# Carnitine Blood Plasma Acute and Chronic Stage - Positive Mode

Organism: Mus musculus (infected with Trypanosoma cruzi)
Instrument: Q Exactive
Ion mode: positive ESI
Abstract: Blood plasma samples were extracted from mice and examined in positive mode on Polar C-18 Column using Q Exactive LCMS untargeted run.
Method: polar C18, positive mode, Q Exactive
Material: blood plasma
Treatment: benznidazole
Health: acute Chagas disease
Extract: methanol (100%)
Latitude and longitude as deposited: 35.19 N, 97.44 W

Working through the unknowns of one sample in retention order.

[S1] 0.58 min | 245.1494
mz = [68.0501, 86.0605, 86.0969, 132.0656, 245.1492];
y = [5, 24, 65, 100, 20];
annotation = ["C4H6N+", "C4H8NO+", "C5H12N+", "C5H10NO3+", "C11H21N2O4+ (precursor)"]
Annotation: Tentatively CC(C)CC(N)C(=O)N1CC(O)CC1C(=O)O or a related isomer (C11H20N2O4, [M+H]+). Likely class: Carboxylic acids and derivatives.
Structure candidates for C11H20N2O4 [M+H]+, most likely first: CC(C)CC(N)C(=O)N1CC(O)CC1C(=O)O: 69% | isoleucyl-hydroxyproline, CCC(C)C(N)C(=O)N1CC(O)CC1C(=O)O: 13% | other: 18%

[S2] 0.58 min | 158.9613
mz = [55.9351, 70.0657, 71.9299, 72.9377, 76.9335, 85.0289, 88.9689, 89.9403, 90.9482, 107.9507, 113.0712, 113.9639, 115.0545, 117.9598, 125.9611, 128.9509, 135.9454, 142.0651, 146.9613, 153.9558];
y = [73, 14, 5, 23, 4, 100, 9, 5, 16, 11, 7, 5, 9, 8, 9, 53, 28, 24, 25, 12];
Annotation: Reads as inorganic or metal-containing ion.

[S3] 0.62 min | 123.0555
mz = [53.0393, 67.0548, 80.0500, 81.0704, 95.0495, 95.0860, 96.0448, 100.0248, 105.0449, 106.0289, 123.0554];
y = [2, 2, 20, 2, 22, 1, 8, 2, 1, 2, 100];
annotation = ["C4H5+", "C5H7+", "C5H6N+", "", "", "", "C5H6NO+", "", "C6H5N2+", "C6H4NO+", "C6H7N2O+ (precursor)"]
Annotation: The ion is C6H7N2O+. Likely class: Pyridines and derivatives.

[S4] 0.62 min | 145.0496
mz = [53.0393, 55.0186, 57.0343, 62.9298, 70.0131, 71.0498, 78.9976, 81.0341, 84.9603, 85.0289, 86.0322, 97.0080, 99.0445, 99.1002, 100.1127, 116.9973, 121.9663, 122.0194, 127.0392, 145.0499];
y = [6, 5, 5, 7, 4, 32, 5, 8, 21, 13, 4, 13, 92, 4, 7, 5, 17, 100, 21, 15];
annotation = ["C4H5+", "C3H3O+", "C3H5O+", "", "", "C4H7O+", "", "C5H5O+", "", "C4H5O2+", "", "", "C5H7O2+", "", "", "", "", "", "C6H7O3+", "C6H9O4+ (precursor)"]
Annotation: The ion is C6H9O4+.

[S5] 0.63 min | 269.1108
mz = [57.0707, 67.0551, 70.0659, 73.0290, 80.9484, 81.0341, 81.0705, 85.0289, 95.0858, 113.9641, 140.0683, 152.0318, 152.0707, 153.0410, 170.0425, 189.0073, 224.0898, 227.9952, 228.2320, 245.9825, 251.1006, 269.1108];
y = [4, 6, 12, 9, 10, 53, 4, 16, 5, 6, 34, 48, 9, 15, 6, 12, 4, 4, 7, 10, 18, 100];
annotation = ["C4H9+", "C5H7+", "C4H8N+", "C3H5O2+", "", "C5H5O+", "C6H9+", "C4H5O2+", "C7H11+", "", "C5H11NNaO2+", "C5H7NNaO3+", "C8H10NO2+", "", "C5H9NNaO4+", "", "C9H15NNaO4+", "", "", "", "C10H16N2NaO4+", "C10H18N2NaO5+ (precursor)"]
Annotation: Ion formula probably C10H18N2NaO5+. Likely class: Carboxylic acids and derivatives.
Structure candidates for C10H18N2O5 [M+Na]+, most likely first: gamma-glutamylvaline, CC(C)C(NC(=O)CCC(N)C(=O)O)C(=O)O: 16% | H-glu-val-oh, CC(C)C(NC(=O)C(N)CCC(=O)O)C(=O)O: 4% | other: 80%

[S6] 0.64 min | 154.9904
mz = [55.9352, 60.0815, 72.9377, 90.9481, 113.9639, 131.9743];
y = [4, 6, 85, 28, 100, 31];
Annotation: Reads as inorganic or metal-containing ion.

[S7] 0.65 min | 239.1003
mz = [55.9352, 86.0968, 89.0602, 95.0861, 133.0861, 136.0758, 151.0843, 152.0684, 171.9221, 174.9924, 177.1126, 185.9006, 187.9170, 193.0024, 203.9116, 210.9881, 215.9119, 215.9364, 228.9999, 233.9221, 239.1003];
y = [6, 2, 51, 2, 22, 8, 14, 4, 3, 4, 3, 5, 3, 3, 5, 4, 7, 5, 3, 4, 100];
annotation = ["", "C5H12N+", "C4H9O2+", "C7H11+", "C6H13O3+", "C8H10NO+", "C6H12N2NaO+", "C6H11NNaO2+", "", "", "", "", "", "", "", "", "", "", "", "", "C9H16N2NaO4+ (precursor)"]
Annotation: [M+Na]+ of C9H16N2O4; best candidate, uncertain: 2,5-Bis(acetylamino)pentanoic acid, CC(=O)NCCCC(NC(C)=O)C(=O)O.
Structure candidates for C9H16N2O4 [M+Na]+, most likely first: 2,5-Bis(acetylamino)pentanoic acid, CC(=O)NCCCC(NC(C)=O)C(=O)O: 52% | other: 48%

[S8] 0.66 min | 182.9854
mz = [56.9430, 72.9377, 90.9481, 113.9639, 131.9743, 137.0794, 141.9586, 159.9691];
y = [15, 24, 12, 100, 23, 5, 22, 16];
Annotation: Reads as inorganic or metal-containing ion.

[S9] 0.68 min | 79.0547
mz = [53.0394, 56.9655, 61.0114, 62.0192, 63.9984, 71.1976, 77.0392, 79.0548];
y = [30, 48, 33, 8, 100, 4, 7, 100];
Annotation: The ion is C6H7+. This scan alone may not settle the call.

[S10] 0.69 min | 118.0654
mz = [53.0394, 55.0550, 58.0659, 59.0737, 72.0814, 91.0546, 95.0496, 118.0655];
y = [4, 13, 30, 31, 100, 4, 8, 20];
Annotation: The ion is C8H8N+.

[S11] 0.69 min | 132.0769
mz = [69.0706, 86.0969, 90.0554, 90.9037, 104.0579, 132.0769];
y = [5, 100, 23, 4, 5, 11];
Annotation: The ion is C4H10N3O2+. Much of the strong signal is not assigned to this ion.

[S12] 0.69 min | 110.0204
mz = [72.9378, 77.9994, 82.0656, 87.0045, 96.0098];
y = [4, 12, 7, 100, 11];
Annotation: Reads as magnesium adduct ion (MgC2H4N3O+).

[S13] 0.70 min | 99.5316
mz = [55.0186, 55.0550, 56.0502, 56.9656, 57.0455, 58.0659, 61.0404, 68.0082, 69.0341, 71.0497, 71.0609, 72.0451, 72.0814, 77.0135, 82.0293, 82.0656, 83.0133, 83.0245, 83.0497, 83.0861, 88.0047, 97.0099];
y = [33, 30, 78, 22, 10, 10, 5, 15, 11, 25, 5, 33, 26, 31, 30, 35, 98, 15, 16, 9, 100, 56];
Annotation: No formula scored well. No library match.

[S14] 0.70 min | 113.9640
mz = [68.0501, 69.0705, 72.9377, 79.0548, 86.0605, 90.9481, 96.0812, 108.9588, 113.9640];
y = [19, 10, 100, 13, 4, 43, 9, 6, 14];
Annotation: Reads as iron adduct ion (FeC2H4NO+).

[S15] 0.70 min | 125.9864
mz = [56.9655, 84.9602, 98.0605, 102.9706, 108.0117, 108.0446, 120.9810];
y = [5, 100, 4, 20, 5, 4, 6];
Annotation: Reads as calcium adduct ion (CaC3H4NO2+).

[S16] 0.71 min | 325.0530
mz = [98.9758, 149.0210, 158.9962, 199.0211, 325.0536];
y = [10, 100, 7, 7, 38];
annotation = ["", "C6H6NaO3+", "", "C6H8NaO6+", "C12H14NaO9+ (precursor)"]
Annotation: C12H14NaO9+; most likely C12H14O9 as [M+Na]+. No structure assigned. This scan alone may not settle the call.

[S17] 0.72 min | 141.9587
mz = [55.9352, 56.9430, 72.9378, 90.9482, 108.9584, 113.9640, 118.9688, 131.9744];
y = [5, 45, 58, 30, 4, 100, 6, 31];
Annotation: Reads as inorganic or metal-containing ion.

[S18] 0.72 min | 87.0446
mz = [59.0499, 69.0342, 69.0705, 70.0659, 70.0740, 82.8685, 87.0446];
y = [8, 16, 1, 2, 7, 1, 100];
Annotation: Mass differences fit H2O to 69.0342, CO to 59.0499. Small ions: 69.0342 C4H5O+, 59.0499 C3H7O+. No formula scored well. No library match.

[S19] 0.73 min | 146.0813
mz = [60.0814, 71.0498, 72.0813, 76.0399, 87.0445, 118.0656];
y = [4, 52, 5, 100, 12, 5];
annotation = ["C3H10N+", "C4H7O+", "C4H10N+", "C2H6NO2+", "C4H7O2+", ""]
Annotation: [M+H]+ of C6H11NO3; best candidate, uncertain: N-Isobutyrylglycine, CC(C)C(=O)NCC(=O)O. Likely class: Carboxylic acids and derivatives.
Structure candidates for C6H11NO3 [M+H]+, most likely first: N-Isobutyrylglycine, CC(C)C(=O)NCC(=O)O: 66% | N-butyrylglycine, CCCC(=O)NCC(=O)O: 11% | other: 23%

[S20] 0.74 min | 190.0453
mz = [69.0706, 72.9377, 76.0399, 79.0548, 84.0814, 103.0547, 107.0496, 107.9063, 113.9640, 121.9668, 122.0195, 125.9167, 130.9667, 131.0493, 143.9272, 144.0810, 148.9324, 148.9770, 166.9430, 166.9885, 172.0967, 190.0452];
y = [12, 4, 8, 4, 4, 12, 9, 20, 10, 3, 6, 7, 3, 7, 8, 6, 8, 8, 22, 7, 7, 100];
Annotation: Small ions: 103.0547 C8H7+, 76.0399 C2H6NO2+. No formula scored well. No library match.

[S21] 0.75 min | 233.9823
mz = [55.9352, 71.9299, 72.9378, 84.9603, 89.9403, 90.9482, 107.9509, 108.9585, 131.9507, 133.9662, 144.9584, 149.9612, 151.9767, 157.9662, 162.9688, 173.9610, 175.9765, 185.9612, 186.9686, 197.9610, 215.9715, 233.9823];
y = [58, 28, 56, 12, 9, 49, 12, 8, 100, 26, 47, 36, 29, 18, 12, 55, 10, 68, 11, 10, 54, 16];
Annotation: Reads as inorganic or metal-containing ion.

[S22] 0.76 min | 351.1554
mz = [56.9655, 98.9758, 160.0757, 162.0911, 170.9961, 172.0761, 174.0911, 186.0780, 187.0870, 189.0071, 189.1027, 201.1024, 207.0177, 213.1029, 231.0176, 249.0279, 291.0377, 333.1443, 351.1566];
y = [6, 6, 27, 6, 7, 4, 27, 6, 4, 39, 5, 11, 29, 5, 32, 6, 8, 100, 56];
annotation = ["", "", "C10H10NO+", "C10H12NO+", "", "C11H10NO+", "C11H12NO+", "", "C11H11N2O+", "", "C11H13N2O+", "C12H13N2O+", "C9H5NO5+•", "C13H13N2O+", "", "", "", "C17H21N2O5+", "C17H23N2O6+ (precursor)"]
Annotation: Ion formula probably C17H23N2O6+.
